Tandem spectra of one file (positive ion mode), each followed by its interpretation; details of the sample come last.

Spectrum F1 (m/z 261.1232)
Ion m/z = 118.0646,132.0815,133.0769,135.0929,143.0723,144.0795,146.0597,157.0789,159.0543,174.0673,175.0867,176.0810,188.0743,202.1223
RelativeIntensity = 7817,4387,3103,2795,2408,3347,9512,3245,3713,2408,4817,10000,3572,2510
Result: Best ion formula, uncertain: C14H17N2O3+. Confidence 0.61. Eluted at 3.3 min.
Peak formulas, by exact mass: m/z 118.0646 C8H8N+ (loss of C6H9NO3); m/z 132.0815 C9H10N+ (loss of C5H7NO3); m/z 133.0769 C8H9N2+ (loss of C6H8O3); m/z 143.0723 C10H9N+•; m/z 144.0795 C10H10N+ (loss of C4H7NO3); m/z 146.0597 C9H8NO+ (loss of C5H9NO2); m/z 159.0543 C9H7N2O+ (loss of C5H10O2); m/z 174.0673 C11H10O2+•; m/z 175.0867 C10H11N2O+ (loss of C4H6O2); m/z 202.1223 C13H16NO+ (loss of CHNO2)

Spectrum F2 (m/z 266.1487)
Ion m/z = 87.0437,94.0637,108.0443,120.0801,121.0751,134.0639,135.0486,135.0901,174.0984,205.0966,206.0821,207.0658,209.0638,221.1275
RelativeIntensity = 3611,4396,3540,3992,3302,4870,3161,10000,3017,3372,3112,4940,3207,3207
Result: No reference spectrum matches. Formula: undetermined. Losses from the precursor: CH3NO to 221.1275. Low-mass fragments fit 87.0437 C4H7O2+. Eluted at 3.3 min.

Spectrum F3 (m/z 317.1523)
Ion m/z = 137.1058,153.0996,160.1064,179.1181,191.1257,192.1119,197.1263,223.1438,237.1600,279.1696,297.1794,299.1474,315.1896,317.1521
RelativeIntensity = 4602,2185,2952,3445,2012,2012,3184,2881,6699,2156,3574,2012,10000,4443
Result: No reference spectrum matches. Formula: undetermined. Eluted at 3.4 min.

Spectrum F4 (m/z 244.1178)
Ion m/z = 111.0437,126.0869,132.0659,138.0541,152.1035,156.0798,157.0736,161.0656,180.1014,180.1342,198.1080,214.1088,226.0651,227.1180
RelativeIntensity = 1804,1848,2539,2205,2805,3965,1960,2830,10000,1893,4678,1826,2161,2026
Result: Best ion formula, uncertain: C11H18NO5+. Eluted at 3.5 min.

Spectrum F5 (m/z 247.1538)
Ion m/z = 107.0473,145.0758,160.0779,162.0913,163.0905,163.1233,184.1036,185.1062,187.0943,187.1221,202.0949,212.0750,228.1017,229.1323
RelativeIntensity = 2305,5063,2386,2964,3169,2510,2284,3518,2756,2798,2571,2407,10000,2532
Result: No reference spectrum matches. Formula: undetermined. Losses from the precursor: C2H7N to 202.0949. Low-mass fragments fit 145.0758 C9H9N2+. Eluted at 4.0 min.

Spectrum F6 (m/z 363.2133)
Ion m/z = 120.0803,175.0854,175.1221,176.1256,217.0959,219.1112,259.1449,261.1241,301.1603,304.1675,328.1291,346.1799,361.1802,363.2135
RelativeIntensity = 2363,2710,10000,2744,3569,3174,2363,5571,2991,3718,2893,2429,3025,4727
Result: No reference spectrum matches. Formula: undetermined. Low-mass fragments fit 120.0803 C8H10N+. Possible markers: 120.0803 (phenylalanine immonium). Eluted at 4.1 min.

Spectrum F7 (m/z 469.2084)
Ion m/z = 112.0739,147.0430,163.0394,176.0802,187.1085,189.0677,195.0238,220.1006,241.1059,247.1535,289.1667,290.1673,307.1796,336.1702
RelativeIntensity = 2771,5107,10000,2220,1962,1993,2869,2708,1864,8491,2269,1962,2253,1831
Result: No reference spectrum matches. Formula: undetermined. Eluted at 4.4 min.

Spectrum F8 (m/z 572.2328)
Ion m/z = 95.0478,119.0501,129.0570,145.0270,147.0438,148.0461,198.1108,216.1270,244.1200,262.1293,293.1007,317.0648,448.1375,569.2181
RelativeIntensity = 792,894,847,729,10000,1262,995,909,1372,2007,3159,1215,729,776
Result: Best ion formula, uncertain: C26H38NO13+. Confidence 0.58. Eluted at 4.7 min.
Peak formulas, by exact mass: m/z 95.0478 C6H7O+; m/z 119.0501 C8H7O+; m/z 147.0438 C9H7O2+; m/z 198.1108 C10H16NO3+; m/z 262.1293 C11H20NO6+; m/z 293.1007 C15H17O6+

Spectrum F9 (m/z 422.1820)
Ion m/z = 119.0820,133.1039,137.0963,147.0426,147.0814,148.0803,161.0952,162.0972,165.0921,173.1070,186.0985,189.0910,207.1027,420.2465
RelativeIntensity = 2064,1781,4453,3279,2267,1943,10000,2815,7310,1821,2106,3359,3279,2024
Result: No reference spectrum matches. Formula: undetermined. Low-mass fragments fit 173.1070 C11H13N2+, 165.0921 C10H13O2+. Eluted at 4.8 min.

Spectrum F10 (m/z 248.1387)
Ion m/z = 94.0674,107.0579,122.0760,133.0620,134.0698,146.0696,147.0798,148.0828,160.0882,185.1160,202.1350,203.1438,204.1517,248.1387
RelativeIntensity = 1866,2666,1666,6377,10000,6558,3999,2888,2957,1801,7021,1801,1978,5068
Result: C13H18N3O2+; most likely C13H17N3O2 as [M+H]+. No structure assigned. Eluted at 5.0 min.

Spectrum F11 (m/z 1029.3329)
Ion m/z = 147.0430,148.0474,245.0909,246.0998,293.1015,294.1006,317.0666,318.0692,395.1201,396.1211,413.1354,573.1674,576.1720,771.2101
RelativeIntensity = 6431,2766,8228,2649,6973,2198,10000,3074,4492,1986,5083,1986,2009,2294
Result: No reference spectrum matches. Formula: undetermined. Eluted at 5.1 min.

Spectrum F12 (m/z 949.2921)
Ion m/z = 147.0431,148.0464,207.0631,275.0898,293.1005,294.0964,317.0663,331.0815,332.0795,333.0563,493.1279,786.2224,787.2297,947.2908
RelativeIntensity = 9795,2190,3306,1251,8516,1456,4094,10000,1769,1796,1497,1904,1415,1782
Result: Best ion formula, uncertain: C44H51O23+. What was isolated is the M+2 isotope of that ion. Confidence 0.73. Eluted at 5.3 min.

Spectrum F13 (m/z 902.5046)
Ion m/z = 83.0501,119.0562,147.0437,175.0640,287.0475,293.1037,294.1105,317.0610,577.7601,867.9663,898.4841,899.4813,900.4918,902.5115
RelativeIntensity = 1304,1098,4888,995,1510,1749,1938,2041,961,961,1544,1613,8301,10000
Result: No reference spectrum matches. Formula: undetermined. Low-mass fragments fit 83.0501 C5H7O+. Eluted at 5.3 min.

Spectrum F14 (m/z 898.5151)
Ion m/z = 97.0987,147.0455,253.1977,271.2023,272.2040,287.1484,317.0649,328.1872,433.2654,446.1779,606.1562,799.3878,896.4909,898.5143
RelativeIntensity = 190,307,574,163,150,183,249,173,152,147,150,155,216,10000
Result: Best ion formula, uncertain: C46H76NO16+. Eluted at 5.6 min.

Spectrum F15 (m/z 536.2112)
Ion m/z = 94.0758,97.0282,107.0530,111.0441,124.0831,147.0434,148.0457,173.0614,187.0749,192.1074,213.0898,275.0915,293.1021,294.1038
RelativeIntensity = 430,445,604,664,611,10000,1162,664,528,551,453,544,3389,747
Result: Best ion formula, uncertain: C26H34NO11+. Confidence 0.61. Eluted at 6.1 min.
Peak formulas, by exact mass: m/z 97.0282 C5H5O2+; m/z 111.0441 C6H7O2+; m/z 147.0434 C9H7O2+; m/z 187.0749 C12H11O2+; m/z 213.0898 C14H13O2+; m/z 275.0915 C15H15O5+; m/z 293.1021 C15H17O6+

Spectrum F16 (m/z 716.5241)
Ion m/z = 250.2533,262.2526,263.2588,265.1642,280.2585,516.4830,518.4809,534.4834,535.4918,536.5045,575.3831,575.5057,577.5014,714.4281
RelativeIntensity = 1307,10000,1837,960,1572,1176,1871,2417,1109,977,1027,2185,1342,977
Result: C39H75NO8P+; most likely C39H74NO8P as [M+H]+. No structure assigned. Class: Glycerophospholipids. Confidence 0.75. Eluted at 12.4 min.
Peak formulas, by exact mass: m/z 250.2533 C17H32N+; m/z 262.2526 C18H32N+; m/z 536.5045 C34H66NO3+ (loss of C5H9O5P); m/z 575.5057 C37H67O4+ (loss of C2H8NO4P)

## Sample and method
Organism or sample type: Solanum tuberosum
MS platform: maXis Impact
Flesh color: Purple
Treatment: Chips
Method: C18 reversed-phase, positive polarity, maXis Impact
Material: potato tuber
Strain: Purple Majesty
Study: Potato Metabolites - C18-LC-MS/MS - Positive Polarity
